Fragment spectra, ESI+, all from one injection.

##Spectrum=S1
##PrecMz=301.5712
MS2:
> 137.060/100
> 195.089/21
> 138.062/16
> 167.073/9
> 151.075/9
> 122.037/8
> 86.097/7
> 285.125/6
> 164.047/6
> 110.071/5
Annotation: No confident match or formula. Retention time: 138 s.

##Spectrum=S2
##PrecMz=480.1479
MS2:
> 480.148/100 = C20H27NNaO11+ precursor
> 347.094/15 = C12H20NaO10+
> 374.104/8
> 155.070/5 = C8H11O3+
> 279.040/3
> 85.028/3 = C4H5O2+
> 237.029/2
> 348.097/2
> 116.050/2 = C8H6N+
> 191.037/2
> 177.012/2
> 205.045/2
> 145.049/2 = C6H9O4+
> 408.082/2
> 185.044/2 = C8H9O5+
> 363.062/2
> 219.021/1
> 265.112/1
Annotation: Likely amygdalin, N#CC(OC1OC(COC2OC(CO)C(O)C(O)C2O)C(O)C(O)C1O)c1ccccc1 or a close isomer (C20H27NO11, [M+Na]+). Confidence 0.89. Retention time: 144 s.
Structure candidates for C20H27NO11 [M+Na]+, most likely first: amygdalin, N#CC(OC1OC(COC2OC(CO)C(O)C(O)C2O)C(O)C(O)C1O)c1ccccc1 (0.28); none of these (0.72)

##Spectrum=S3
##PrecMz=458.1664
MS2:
> 296.114/100
> 145.049/98 = C6H9O4+
> 149.059/47 = C9H9O2+
> 127.039/47 = C6H7O3+
> 85.029/38 = C4H5O2+
> 131.049/37 = C9H7O+
> 158.060/32 = C10H8NO+
> 163.060/18 = C6H11O5+
> 297.118/13
> 97.030/13
> 134.061/12 = C8H8NO+
> 146.054/12
> 455.149/10
> 278.104/9
> 91.039/7 = C3H7O3+
> 200.071/7 = C12H10NO2+
> 103.055/7
> 129.058/7
Annotation: The ion is C20H28NO11+. Confidence 1.00. Retention time: 144 s.

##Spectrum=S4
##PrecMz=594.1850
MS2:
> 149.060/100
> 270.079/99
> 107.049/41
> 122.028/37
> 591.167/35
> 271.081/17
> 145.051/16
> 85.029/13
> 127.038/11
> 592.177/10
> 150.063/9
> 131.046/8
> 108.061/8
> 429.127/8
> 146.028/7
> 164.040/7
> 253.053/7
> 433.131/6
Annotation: Mass differences fit C12H20O10 to 270.079. Low-mass fragments fit 145.051 C7H5N4+, 107.049 C7H7O+. Retention time: 148 s.

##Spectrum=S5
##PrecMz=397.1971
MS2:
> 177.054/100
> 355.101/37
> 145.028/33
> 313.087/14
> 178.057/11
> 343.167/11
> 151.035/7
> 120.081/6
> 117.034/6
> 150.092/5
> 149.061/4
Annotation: Low-mass fragments fit 150.092 C9H12NO+, 120.081 C8H10N+. Retention time: 149 s.

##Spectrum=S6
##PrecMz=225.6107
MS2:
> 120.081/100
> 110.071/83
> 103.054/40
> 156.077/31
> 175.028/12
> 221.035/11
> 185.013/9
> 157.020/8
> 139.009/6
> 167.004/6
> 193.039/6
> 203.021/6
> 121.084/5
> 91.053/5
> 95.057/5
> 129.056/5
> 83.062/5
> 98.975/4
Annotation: Not annotated. Retention time: 152 s.

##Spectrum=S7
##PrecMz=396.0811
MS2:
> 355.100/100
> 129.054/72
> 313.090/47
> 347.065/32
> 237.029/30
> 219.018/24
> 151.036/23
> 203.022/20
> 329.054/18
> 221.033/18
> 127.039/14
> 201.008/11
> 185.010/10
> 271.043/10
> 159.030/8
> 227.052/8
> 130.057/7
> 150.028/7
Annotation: Low-mass fragments fit 129.054 C6H9O3+, 127.039 C6H7O3+. Retention time: 155 s.

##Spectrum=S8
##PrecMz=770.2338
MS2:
> 399.090/100
> 129.054/29 = C6H9O3+
> 377.108/27 = C15H21O11+
> 355.100/9
> 400.093/7
> 231.050/5 = C9H11O7+
> 378.111/4
Annotation: Ion C30H44NO22+, likely [2M+NH4]+ of C15H20O11; structure open. This ion alone may not settle the call. Confidence 0.89. Retention time: 156 s.

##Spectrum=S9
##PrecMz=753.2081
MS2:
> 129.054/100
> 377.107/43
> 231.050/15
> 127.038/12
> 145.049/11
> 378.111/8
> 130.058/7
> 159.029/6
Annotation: Low-mass fragments fit 159.029 C6H7O5+, 129.054 C6H9O3+. Retention time: 157 s.

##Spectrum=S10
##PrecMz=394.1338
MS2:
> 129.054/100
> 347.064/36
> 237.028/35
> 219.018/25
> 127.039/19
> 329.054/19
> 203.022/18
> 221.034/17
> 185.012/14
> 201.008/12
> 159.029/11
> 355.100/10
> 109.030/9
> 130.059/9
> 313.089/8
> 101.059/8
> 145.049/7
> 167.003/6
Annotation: Tentatively Furaneol 4-(6-malonylglucoside), CC1=C(OC2OC(COC(=O)CC(=O)O)C(O)C(O)C2O)C(=O)C(C)O1 or a related isomer (C15H20O11, [M+NH4]+). Retention time: 162 s.

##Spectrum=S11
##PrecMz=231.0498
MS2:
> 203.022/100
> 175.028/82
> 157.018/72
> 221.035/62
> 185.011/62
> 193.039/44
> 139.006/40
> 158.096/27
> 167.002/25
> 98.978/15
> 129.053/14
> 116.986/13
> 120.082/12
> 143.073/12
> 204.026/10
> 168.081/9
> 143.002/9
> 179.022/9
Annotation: No annotation. Retention time: 163 s.

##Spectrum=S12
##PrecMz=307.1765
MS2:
> 163.039/100 = C9H7O3+
> 164.043/12
> 136.076/10 = C8H10NO+
> 234.111/10 = C11H14N4O2+•
> 110.070/10 = C5H8N3+
> 135.045/10
> 307.177/8 = C15H23N4O3+ precursor
> 237.028/8
> 70.065/7 = C4H8N+
> 120.085/7
> 145.028/7 = C9H5O2+
> 128.116/7
> 185.014/7
> 203.023/7
> 129.105/6
> 233.121/6
> 175.122/6
> 129.056/5
Annotation: Ion C15H23N4O3+, likely [M+H]+ of C15H22N4O3; structure open. Confidence 0.88. Retention time: 165 s.
Structure candidates for C15H22N4O3 [M+H]+, most likely first: CNC(=N)NCCCCNC(=O)C=Cc1ccc(O)c(O)c1 (in silico) (0.12); CN(CCCCNC(=O)C=Cc1ccc(O)c(O)c1)C(=N)N (in silico) (0.05); none of these (0.83)

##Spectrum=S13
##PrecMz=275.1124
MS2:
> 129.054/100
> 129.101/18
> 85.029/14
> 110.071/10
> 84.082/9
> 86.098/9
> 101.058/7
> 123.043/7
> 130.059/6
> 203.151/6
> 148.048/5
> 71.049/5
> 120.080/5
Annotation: Tentative formulas, best first: C12H19O7+ (42% of fragment height). If right, neutral C12H18O7, [M+H]+. Assuming C12H19O7+: main product ions: 129.054 C6H9O3+, 123.043 C7H7O2+, 85.029 C4H5O2+, 71.049 C4H7O+. Mass differences fit C6H10O4 to 129.054. Retention time: 166 s.

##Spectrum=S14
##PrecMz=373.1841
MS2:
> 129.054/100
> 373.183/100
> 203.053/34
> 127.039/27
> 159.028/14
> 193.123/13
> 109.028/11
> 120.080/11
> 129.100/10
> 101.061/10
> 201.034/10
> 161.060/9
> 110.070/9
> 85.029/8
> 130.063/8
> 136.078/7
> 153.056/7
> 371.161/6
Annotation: Low-mass fragments fit 127.039 C6H7O3+, 109.028 C6H5O2+, 85.029 C4H5O2+. Retention time: 167 s.

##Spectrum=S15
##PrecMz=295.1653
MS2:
> 175.039/100
> 207.065/92 = C11H11O4+ (loss of C4H12N2)
> 147.044/52 = C9H7O2+
> 119.049/28 = C8H7O+
> 176.042/10
> 208.069/9
> 179.070/7 = C10H11O3+
> 157.039/7 = C9H5N2O+
> 91.054/6 = C7H7+
> 148.047/5
Annotation: The ion is C15H23N2O4+. Confidence 0.99. Retention time: 168 s.

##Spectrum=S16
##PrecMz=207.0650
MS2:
> 147.043/100 = C9H7O2+ coumaroyl acylium
> 119.050/91 = C8H7O+ (loss of C3H4O3)
> 91.055/54 = C7H7+ benzyl/tropylium
> 149.024/48 = C8H5O3+ (loss of C3H6O)
> 135.044/33 = C8H7O2+ (loss of C3H4O2)
> 132.021/32
> 175.039/27 = C10H7O3+ (loss of CH4O)
> 179.071/21 = C10H11O3+ (loss of CO)
> 164.045/19
> 150.030/19
> 107.048/17
> 157.038/15
> 117.034/14
> 104.026/14 = C7H4O+•
> 134.034/14
> 89.039/13 = C7H5+
> 118.040/13 = C8H6O+•
> 207.065/13 = C11H11O4+ precursor
Annotation: [M+H-H2O]+ of C11H12O5, probably Sinapic acid, COc1cc(C=CC(=O)O)cc(OC)c1O. Confidence 0.81. Retention time: 168 s.
Structure candidates for C11H12O5 [M+H-H2O]+, most likely first: Sinapic acid, COc1cc(C=CC(=O)O)cc(OC)c1O (0.81); none of these (0.19)

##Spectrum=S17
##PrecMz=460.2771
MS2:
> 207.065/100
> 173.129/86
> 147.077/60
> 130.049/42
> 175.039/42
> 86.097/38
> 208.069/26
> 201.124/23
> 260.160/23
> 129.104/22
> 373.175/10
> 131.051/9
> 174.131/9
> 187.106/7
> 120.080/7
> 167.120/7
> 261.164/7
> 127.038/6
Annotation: Low-mass fragments fit 173.129 C8H17N2O2+, 120.080 C8H10N+. Retention time: 170 s.

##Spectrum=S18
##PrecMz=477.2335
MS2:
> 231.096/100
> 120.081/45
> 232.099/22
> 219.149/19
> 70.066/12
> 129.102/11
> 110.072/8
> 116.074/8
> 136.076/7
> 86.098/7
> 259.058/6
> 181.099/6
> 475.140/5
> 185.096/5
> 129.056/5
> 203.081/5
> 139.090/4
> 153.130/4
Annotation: Low-mass fragments fit 136.076 C8H10NO+, 129.102 C6H13N2O+. Retention time: 173 s.

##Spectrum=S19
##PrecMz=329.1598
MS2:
> 121.101/100 = C9H13+
> 93.070/51 = C7H9+
> 107.086/20 = C8H11+
> 79.055/15 = C6H7+
> 122.105/12
> 105.068/11
> 136.075/10
> 110.069/9
> 91.056/9
> 129.100/8
> 86.096/7
> 120.080/6
> 105.042/6
> 126.053/6
> 131.085/5 = C10H11+
> 149.062/4
> 94.070/4
> 106.078/4
Annotation: Ion C16H25O7+, likely [M+H]+ of C16H24O7; structure open. A better scan would help confirm this. Confidence 0.76. Retention time: 176 s.

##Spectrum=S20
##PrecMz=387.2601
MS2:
> 171.149/100 = C9H19N2O+
> 86.096/46 = C5H12N+
> 189.121/27
> 110.071/26 = C5H8N3+
> 129.101/25 = C6H13N2O+
> 199.144/22 = C10H19N2O2+
> 72.082/21
> 185.166/17 = C10H21N2O+
> 272.198/16
> 324.132/10
> 116.073/9
> 213.160/9 = C11H21N2O2+
> 112.087/8 = C5H10N3+
> 136.077/8
> 306.120/7
> 167.071/6 = C9H11O3+
> 120.079/6
> 110.053/6
Annotation: Best ion formula, uncertain: C18H35N4O5+. Confidence 0.54. Retention time: 176 s.

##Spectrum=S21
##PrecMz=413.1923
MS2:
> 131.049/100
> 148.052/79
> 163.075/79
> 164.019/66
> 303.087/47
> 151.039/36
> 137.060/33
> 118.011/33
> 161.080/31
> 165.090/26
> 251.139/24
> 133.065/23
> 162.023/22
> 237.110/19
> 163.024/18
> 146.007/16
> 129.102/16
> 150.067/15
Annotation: Mass differences fit C6H10O5 to 251.139. Low-mass fragments fit 129.102 C6H13N2O+. Retention time: 177 s.

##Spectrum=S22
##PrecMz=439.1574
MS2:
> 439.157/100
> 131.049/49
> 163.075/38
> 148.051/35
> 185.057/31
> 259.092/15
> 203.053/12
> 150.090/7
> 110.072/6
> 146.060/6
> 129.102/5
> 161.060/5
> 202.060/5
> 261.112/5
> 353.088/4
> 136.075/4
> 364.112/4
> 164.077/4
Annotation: Low-mass fragments fit 136.075 C8H10NO+, 129.102 C6H13N2O+, 110.072 C5H8N3+. Retention time: 178 s.

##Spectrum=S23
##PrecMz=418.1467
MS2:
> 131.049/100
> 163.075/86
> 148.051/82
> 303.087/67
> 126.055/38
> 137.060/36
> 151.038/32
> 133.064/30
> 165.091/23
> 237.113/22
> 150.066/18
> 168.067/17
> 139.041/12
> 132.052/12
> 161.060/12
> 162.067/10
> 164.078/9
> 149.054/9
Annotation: Low-mass fragments fit 151.038 C8H7O3+, 137.060 C8H9O2+, 126.055 C6H8NO2+. Retention time: 178 s.

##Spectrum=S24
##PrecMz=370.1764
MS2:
> 177.055/100 = C10H9O3+
> 248.127/33 = C14H18NO3+
> 145.028/29 = C9H5O2+
> 178.058/13
> 110.072/12 = C5H8N3+
> 129.104/8
> 163.039/7 = C9H7O3+
> 86.098/7
> 136.075/6 = C8H10NO+
> 249.129/5
> 117.033/4 = C8H5O+
> 208.094/4
Annotation: Best ion formula, uncertain: C20H24N3O4+. Confidence 0.69. Retention time: 179 s.

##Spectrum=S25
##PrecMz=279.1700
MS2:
> 177.055/100 = C10H9O3+
> 145.028/90 = C9H5O2+
> 124.086/19
> 149.059/17 = C9H9O2+
> 117.033/16 = C8H5O+
> 108.043/11 = C6H6NO+
> 204.044/10
> 156.011/8
> 178.057/8
> 146.032/6
> 92.049/5 = C6H6N+
Annotation: Tentatively Feruloylcadaverine, COc1cc(C=CC(=O)NCCCCCN)ccc1O (C15H22N2O3, [M+H]+). Confidence 0.69. Retention time: 179 s.
Structure candidates for C15H22N2O3 [M+H]+, most likely first: Feruloylcadaverine, COc1cc(C=CC(=O)NCCCCCN)ccc1O (0.69); none of these (0.31)

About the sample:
Source given for the study: food metagenome
Mass spectrometer: maXis
Study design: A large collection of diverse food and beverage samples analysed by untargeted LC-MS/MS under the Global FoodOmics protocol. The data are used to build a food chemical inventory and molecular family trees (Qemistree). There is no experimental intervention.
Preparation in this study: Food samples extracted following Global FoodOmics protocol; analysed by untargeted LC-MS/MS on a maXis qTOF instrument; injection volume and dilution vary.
Sample: material: Frederick (purple) passion fruit; method: dilution 1x
Project: GFOP - subsets - Qemistree
